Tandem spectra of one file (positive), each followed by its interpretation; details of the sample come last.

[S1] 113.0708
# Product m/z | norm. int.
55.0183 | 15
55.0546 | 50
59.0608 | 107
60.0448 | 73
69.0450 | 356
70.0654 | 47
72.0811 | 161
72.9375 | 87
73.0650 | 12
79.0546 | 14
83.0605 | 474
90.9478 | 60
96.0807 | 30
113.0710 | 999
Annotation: Likely formula C5H8N2O ([M+H]+, ion C5H9N2O+). RT 705 s.
Annotated peaks: 55.0546 C4H7+ (CH2N2O lost); 59.0608 C2H7N2+ (C3H2O lost); 60.0448 C2H6NO+ (C3H3N lost); 69.0450 C3H5N2+ (C2H4O lost); 70.0654 C4H8N+ (HNCO lost); 83.0605 C4H7N2+ (CH2O lost); 113.0710 C5H9N2O+ precursor
Possible structures for C5H8N2O [M+H]+ (probability): OCCn1ccnc1 (0.17); none of these (0.83)

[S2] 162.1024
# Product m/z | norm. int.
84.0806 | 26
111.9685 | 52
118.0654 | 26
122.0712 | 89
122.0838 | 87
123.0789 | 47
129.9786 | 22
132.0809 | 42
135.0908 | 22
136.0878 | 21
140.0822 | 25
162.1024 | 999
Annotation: Ion formula probably C9H12N3+. RT 705 s.
Annotated peaks: 84.0806 C5H10N+ (C4H2N2 lost); 118.0654 C8H8N+ (CH4N2 lost); 122.0712 C6H8N3+ (C3H4 lost); 122.0838 C7H10N2+•; 123.0789 C6H9N3+•; 135.0908 C8H11N2+ (HCN lost); 136.0878 C7H10N3+ (C2H2 lost); 162.1024 C9H12N3+ precursor

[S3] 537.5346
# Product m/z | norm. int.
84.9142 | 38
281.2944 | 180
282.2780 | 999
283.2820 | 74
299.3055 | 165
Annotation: [M+H]+ of C34H68N2O2; a weak lead is N-[2-(hexadecanoylamino)ethyl]hexadecanamide, CCCCCCCCCCCCCCCC(=O)NCCNC(=O)CCCCCCCCCCCCCCC or something close to it. RT 598 s.
Annotated peaks: 281.2944 C18H37N2+; 282.2780 C18H36NO+; 299.3055 C18H39N2O+
Possible structures for C34H68N2O2 [M+H]+ (probability): N-[2-(hexadecanoylamino)ethyl]hexadecanamide, CCCCCCCCCCCCCCCC(=O)NCCNC(=O)CCCCCCCCCCCCCCC (0.68); none of these (0.32)

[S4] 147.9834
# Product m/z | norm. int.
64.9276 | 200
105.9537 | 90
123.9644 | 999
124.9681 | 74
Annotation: Reads as inorganic or metal-containing ion. RT 703 s.

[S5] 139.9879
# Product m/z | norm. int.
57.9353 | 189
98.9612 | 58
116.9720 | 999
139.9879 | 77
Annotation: Reads as inorganic or metal-containing ion. RT 674 s.

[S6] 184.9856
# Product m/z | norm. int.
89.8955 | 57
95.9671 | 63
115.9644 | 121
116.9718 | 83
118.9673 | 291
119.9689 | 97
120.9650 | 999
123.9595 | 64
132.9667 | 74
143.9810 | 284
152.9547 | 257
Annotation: Reads as inorganic or metal-containing ion. RT 669 s.

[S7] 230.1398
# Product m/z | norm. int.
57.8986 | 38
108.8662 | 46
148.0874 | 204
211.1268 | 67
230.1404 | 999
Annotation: Likely formula C12H15N5 ([M+H]+, ion C12H16N5+). Class: Diazines. This scan alone may not settle the call. RT 702 s.
Annotated peaks: 148.0874 C8H10N3+ (C4H6N2 lost); 230.1404 C12H16N5+ precursor
Possible structures for C12H15N5 [M+H]+ (probability): Cc1cc(Nc2cc(C)nc(C)n2)nc(C)n1 (0.17); Cc1cc(Nc2nc(C)cc(C)n2)nc(C)n1 (in silico) (0.05); Cc1cc(C)nc(Nc2nc(C)cc(C)n2)n1 (0.04); Cc1cc(C)nc(Cc2nc(C)nc(C)n2)n1 (0.03); none of these (0.71)

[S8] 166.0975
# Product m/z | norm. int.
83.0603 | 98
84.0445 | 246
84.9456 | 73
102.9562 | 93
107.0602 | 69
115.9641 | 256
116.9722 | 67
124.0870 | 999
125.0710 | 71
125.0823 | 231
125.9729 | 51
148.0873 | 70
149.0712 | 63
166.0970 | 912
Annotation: Likely formula C8H11N3O ([M+H]+, ion C8H12N3O+). RT 702 s.
Annotated peaks: 83.0603 C4H7N2+ (C4H5NO lost); 84.0445 C4H6NO+ (C4H6N2 lost); 107.0602 C6H7N2+ (C2H5NO lost); 124.0870 C6H10N3+ (C2H2O lost); 125.0710 C6H9N2O+ (C2H3N lost); 148.0873 C8H10N3+ (H2O lost); 149.0712 C8H9N2O+ (NH3 lost); 166.0970 C8H12N3O+ precursor
Possible structures for C8H11N3O [M+H]+ (probability): N-(2,5-dimethylpyrimidin-4-yl)acetamide, CC(=O)Nc1nc(C)ncc1C (in silico) (0.09); CC(=O)Nc1cnc(C)nc1C (in silico) (0.04); CC(=O)Nc1nc(C)cnc1C (in silico) (0.04); none of these (0.83)

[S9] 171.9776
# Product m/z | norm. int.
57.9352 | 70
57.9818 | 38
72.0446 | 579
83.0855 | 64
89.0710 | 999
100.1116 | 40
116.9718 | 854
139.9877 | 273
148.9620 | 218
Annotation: No annotation. RT 579 s.

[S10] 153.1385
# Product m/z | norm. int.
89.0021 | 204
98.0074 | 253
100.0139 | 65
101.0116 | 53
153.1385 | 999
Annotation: Ion formula probably C9H17N2+. This scan alone may not settle the call. RT 696 s.

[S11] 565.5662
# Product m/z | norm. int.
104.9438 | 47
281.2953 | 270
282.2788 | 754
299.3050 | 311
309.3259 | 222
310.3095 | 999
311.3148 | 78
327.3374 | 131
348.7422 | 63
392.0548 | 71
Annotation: [M+H]+ of C36H72N2O2; probably N-[2-(hexadecanoylamino)ethyl]octadecanamide, CCCCCCCCCCCCCCCCCC(=O)NCCNC(=O)CCCCCCCCCCCCCCC or a near isomer. Class: Fatty Acyls. RT 590 s.
Annotated peaks: 281.2953 C18H37N2+; 282.2788 C18H36NO+; 299.3050 C18H39N2O+; 309.3259 C20H41N2+; 310.3095 C20H40NO+; 327.3374 C20H43N2O+
Possible structures for C36H72N2O2 [M+H]+ (probability): N-[2-(hexadecanoylamino)ethyl]octadecanamide, CCCCCCCCCCCCCCCCCC(=O)NCCNC(=O)CCCCCCCCCCCCCCC (0.73); none of these (0.27)

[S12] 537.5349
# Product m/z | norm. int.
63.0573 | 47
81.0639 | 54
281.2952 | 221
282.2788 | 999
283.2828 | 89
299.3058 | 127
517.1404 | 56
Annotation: [M+H]+ of C34H68N2O2; a weak lead is N-[2-(hexadecanoylamino)ethyl]hexadecanamide, CCCCCCCCCCCCCCCC(=O)NCCNC(=O)CCCCCCCCCCCCCCC or something close to it. Class: Fatty Acyls. RT 628 s.
Annotated peaks: 281.2952 C18H37N2+; 282.2788 C18H36NO+; 299.3058 C18H39N2O+
Possible structures for C34H68N2O2 [M+H]+ (probability): N-[2-(hexadecanoylamino)ethyl]hexadecanamide, CCCCCCCCCCCCCCCC(=O)NCCNC(=O)CCCCCCCCCCCCCCC (0.68); none of these (0.32)

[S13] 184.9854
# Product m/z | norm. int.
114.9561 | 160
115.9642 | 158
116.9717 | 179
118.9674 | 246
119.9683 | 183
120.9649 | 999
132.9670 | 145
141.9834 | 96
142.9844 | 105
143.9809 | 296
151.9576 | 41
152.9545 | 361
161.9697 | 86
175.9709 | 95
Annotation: Reads as inorganic or metal-containing ion. RT 579 s.

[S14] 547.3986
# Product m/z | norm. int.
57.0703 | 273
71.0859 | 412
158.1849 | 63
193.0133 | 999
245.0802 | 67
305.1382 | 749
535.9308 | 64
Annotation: Likely formula C33H54O6 ([M+H]+, ion C33H55O6+). Class: Benzene and substituted derivatives. RT 606 s.
Annotated peaks: 57.0703 C4H9+; 71.0859 C5H11+; 193.0133 C9H5O5+; 245.0802 C14H13O4+; 305.1382 C17H21O5+
Possible structures for C33H54O6 [M+H]+ (probability): Tris(2-ethylhexyl)trimellitate, CCCCC(CC)COC(=O)c1ccc(C(=O)OCC(CC)CCCC)c(C(=O)OCC(CC)CCCC)c1 (0.30); tris(6-methylheptyl) benzene-1,2,4-tricarboxylate, CC(C)CCCCCOC(=O)c1ccc(C(=O)OCCCCCC(C)C)c(C(=O)OCCCCCC(C)C)c1 (0.12); trioctyl benzene-1,2,4-tricarboxylate, CCCCCCCCOC(=O)c1ccc(C(=O)OCCCCCCCC)c(C(=O)OCCCCCCCC)c1 (0.11); tris(2-ethylhexyl) benzene-1,2,3-tricarboxylate, CCCCC(CC)COC(=O)c1cccc(C(=O)OCC(CC)CCCC)c1C(=O)OCC(CC)CCCC (0.04); tris(6-methylheptyl) benzene-1,2,3-tricarboxylate, CC(C)CCCCCOC(=O)c1cccc(C(=O)OCCCCCC(C)C)c1C(=O)OCCCCCC(C)C (0.04); none of these (0.39)

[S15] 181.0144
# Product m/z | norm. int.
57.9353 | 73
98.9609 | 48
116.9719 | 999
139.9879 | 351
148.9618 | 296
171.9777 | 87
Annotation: Reads as inorganic or metal-containing ion. RT 649 s.

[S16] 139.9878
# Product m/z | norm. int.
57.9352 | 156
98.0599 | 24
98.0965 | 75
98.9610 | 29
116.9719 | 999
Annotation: Reads as nickel adduct ion (NiC4H6N2+). RT 704 s.

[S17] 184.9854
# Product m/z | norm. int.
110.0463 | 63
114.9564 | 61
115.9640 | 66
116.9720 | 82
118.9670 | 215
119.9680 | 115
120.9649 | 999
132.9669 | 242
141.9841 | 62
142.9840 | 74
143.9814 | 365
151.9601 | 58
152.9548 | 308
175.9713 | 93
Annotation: Reads as inorganic or metal-containing ion. RT 639 s.

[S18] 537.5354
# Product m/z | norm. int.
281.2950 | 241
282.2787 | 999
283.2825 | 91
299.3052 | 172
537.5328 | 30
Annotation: [M+H]+ of C34H68N2O2; a weak lead is N-[2-(hexadecanoylamino)ethyl]hexadecanamide, CCCCCCCCCCCCCCCC(=O)NCCNC(=O)CCCCCCCCCCCCCCC or something close to it. Class: Fatty Acyls. RT 689 s.
Annotated peaks: 281.2950 C18H37N2+; 282.2787 C18H36NO+; 299.3052 C18H39N2O+; 537.5328 C34H69N2O2+ precursor
Possible structures for C34H68N2O2 [M+H]+ (probability): N-[2-(hexadecanoylamino)ethyl]hexadecanamide, CCCCCCCCCCCCCCCC(=O)NCCNC(=O)CCCCCCCCCCCCCCC (0.68); none of these (0.32)

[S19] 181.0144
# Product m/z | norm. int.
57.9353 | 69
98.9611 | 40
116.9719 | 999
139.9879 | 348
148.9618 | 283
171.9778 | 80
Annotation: Reads as inorganic or metal-containing ion. RT 619 s.

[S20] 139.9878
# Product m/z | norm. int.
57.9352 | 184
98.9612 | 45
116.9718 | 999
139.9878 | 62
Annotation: Reads as inorganic or metal-containing ion. RT 583 s.

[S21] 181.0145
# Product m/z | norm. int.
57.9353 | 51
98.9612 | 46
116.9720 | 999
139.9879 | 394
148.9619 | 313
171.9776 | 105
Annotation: Reads as inorganic or metal-containing ion. RT 679 s.

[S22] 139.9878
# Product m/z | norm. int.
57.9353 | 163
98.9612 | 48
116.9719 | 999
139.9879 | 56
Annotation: Reads as inorganic or metal-containing ion. RT 613 s.

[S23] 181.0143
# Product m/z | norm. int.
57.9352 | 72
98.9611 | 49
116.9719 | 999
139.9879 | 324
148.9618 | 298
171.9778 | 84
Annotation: Reads as inorganic or metal-containing ion. RT 588 s.

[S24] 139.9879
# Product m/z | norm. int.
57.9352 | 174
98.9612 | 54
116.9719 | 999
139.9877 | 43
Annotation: Reads as inorganic or metal-containing ion. RT 644 s.

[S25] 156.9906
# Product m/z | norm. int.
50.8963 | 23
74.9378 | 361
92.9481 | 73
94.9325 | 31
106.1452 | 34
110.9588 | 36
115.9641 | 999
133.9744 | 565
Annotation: Reads as inorganic or metal-containing ion. RT 604 s.

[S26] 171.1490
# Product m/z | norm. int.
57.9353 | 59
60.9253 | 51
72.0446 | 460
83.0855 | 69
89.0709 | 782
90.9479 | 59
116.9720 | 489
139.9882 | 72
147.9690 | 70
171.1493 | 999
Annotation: [M+H]+ of C9H18N2O; best candidate, uncertain: 3-Cyclohexyl-1,1-dimethylurea, CN(C)C(=O)NC1CCCCC1. RT 601 s.
Annotated peaks: 72.0446 C3H6NO+ (C6H13N lost); 83.0855 C6H11+ (C3H8N2O lost); 89.0709 C3H9N2O+ (C6H10 lost); 171.1493 C9H19N2O+ precursor
Possible structures for C9H18N2O [M+H]+ (probability): 3-Cyclohexyl-1,1-dimethylurea, CN(C)C(=O)NC1CCCCC1 (0.57); none of these (0.43)

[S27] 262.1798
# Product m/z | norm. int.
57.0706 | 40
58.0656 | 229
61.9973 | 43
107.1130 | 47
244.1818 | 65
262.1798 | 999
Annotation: The ion is C16H24NO2+. RT 702 s.
Annotated peaks: 57.0706 C4H9+; 58.0656 C3H8N+; 262.1798 C16H24NO2+ precursor
Possible structures for C16H25NO3 [M+H-H2O]+ (probability): Axomadol, COc1cccc(C2(O)CC(O)CCC2CN(C)C)c1 (0.30); none of these (0.70)

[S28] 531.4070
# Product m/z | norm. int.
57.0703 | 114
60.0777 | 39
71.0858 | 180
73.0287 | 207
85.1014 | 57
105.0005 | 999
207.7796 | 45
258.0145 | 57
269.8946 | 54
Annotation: [M+H]+ of C30H58O5S; probably CCCCCCCCCCCCOC(=O)CCSCCC(=O)OCCCCCCC(O)CCCCC or a near isomer. Class: Carboxylic acids and derivatives. RT 580 s.
Annotated peaks: 57.0703 C4H9+; 71.0858 C5H11+; 73.0287 C3H5O2+; 85.1014 C6H13+; 105.0005 C3H5O2S+
Possible structures for C30H58O5S [M+H]+ (probability): Didodecyl 3,3'-sulphinylbispropionate, CCCCCCCCCCCCOC(=O)CC[S+]([O-])CCC(=O)OCCCCCCCCCCCC (0.30); CCCCCCCCCCCCOC(=O)CCSCCC(=O)OCCCCCCC(O)CCCCC (0.05); CCCCCCCCCCCCOC(=O)CCSCC(O)C(=O)OCCCCCCCCCCCC (0.04); CC(C)CCCCCCCCCOC(=O)CC[S+]([O-])CCC(=O)OCCCCCCCCCC(C)C (in silico) (0.03); CCCCCCCCCCCCOC(=O)CCSCCC(=O)OCCCCCCCCCCCCO (in silico) (0.03); none of these (0.55)

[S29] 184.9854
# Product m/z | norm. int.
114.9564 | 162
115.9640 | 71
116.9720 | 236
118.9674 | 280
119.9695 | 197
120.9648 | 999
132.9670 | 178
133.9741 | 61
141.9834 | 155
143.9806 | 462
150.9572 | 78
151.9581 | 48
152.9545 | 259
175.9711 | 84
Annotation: Reads as inorganic or metal-containing ion. RT 609 s.

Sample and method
MS platform: Q Exactive
Run details: method: C18 reverse phase, positive ESI, Q Exactive; run type: blank
Dataset: ONR Primary Bile acids
Accession: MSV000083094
